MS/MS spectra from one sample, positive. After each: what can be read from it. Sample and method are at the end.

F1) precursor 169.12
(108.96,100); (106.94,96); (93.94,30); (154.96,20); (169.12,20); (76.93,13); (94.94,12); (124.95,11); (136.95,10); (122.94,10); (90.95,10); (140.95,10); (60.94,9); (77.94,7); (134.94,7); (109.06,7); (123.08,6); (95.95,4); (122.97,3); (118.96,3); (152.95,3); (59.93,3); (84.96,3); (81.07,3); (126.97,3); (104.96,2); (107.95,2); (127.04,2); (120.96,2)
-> Ion C10H17O2+, likely [M+H]+ of C10H16O2; structure open.

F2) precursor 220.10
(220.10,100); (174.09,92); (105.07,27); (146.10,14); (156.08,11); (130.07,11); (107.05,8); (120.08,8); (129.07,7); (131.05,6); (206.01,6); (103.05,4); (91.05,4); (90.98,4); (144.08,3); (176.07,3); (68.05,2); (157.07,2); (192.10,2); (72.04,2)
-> Best ion formula, uncertain: C12H14NO3+.

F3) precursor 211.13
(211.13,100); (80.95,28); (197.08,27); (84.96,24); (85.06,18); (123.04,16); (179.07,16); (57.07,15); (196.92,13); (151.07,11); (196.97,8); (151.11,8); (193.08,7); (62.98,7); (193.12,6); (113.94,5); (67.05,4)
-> Best ion formula, uncertain: C10H20NaO3+. This spectrum alone may not be enough to confirm it.

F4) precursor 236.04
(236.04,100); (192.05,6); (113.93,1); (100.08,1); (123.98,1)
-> Best ion formula, uncertain: C9H11NNaO3S+. This ion alone may not settle the call.

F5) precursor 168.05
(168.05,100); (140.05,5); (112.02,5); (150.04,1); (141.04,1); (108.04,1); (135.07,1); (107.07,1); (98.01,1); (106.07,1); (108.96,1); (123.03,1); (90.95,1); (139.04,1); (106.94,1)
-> Ion C8H10NOS+, likely [M+H]+ of C8H9NOS; structure open.

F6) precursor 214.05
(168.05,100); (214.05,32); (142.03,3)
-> Ion C9H12NO3S+, likely [M+H]+ of C9H11NO3S; structure open.
Structure candidates for C9H11NO3S [M+H]+, most likely first: 2-[2-(oxolan-3-yl)-1,3-thiazol-4-yl]acetic acid, O=C(O)Cc1csc(C2CCOC2)n1: 26% | other: 74%

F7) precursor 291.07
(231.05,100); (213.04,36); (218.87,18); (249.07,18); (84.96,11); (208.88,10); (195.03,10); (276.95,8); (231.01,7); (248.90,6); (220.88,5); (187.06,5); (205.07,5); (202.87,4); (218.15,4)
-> Likely metal adduct ion.

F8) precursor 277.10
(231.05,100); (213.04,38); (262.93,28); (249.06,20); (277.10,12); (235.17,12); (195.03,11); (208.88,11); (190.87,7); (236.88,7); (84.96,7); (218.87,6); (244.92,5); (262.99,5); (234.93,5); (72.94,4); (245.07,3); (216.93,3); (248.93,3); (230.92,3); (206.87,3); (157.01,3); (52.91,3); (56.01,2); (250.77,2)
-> Likely metal adduct ion.

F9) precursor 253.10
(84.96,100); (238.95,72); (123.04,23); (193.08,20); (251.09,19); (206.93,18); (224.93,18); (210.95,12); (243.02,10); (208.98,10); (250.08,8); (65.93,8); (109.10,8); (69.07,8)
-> Likely inorganic or metal-containing ion.

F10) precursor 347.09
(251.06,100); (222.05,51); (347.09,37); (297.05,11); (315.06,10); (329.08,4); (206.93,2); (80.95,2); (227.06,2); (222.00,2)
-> Tentatively COC(=O)c1c(C)nc(CO)c(C(=O)O)c1-c1ccccc1[N+](=O)[O-] or a related isomer (C16H14N2O7, [M+H]+). Class: Benzene and substituted derivatives.
Structure candidates for C16H14N2O7 [M+H]+, most likely first: COC(=O)c1c(C)nc(CO)c(C(=O)O)c1-c1ccccc1[N+](=O)[O-]: 35% | COC(=O)c1c(C)nc(CO)c(C(=O)O)c1-c1cccc([N+](=O)[O-])c1 (in silico): 4% | other: 61%

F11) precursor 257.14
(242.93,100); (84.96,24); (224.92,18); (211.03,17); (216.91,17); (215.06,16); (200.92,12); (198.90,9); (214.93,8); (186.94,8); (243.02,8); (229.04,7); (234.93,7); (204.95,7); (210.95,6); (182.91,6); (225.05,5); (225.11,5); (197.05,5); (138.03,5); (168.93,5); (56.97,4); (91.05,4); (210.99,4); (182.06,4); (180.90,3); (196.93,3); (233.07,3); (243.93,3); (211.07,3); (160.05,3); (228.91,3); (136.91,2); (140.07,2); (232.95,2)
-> Likely inorganic or metal-containing ion.

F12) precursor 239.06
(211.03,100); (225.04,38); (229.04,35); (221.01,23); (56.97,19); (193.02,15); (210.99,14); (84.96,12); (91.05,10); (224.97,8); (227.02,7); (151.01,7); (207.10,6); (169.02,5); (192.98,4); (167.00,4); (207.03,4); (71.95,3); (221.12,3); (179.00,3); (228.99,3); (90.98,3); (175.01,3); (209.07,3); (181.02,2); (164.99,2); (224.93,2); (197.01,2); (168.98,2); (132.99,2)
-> Likely calcium adduct ion: CaC11H14NONa+.

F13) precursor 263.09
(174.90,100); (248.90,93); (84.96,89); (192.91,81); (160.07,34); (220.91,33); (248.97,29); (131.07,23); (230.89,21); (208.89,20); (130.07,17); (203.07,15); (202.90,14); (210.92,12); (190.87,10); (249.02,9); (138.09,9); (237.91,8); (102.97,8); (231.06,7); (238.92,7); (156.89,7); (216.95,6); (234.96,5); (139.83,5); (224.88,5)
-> Likely inorganic or metal-containing ion.

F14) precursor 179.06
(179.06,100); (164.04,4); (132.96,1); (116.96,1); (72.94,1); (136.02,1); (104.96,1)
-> Ion C9H11N2S+, likely [M+H]+ of C9H10N2S; structure open.

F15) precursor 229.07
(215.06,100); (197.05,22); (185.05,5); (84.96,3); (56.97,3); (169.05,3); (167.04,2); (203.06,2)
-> Likely metal adduct ion.

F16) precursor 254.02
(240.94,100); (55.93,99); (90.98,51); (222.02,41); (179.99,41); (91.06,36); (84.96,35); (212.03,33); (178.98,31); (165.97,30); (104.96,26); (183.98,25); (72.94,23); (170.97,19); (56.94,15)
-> Likely inorganic or metal-containing ion.
